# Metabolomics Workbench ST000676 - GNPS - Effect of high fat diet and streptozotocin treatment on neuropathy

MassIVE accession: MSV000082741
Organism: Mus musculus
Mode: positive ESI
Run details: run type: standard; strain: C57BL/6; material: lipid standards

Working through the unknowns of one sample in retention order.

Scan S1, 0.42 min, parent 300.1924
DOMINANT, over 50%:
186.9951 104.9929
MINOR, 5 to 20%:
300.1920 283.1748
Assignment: Tentative composition C14H26N3O4+. The call may need more than this one scan. Much of the strong signal is not assigned to this ion.

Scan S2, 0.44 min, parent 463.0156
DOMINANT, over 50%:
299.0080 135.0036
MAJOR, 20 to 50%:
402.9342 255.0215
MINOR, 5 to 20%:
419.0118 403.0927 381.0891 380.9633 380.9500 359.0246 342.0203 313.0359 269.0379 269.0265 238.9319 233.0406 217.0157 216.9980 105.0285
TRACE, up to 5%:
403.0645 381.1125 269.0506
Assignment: Ranked ion formulas (unconfirmed): C11H17N2O14P2+ 0.10. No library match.

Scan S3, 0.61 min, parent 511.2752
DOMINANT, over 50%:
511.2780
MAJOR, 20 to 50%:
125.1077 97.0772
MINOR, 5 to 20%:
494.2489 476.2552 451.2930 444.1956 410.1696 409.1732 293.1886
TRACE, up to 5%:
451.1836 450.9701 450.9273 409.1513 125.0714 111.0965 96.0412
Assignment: Mass differences fit NH3 to 494.2489. By mass alone: 125.1077 C7H13N2+, 97.0772 C5H9N2+. Formula: undetermined. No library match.
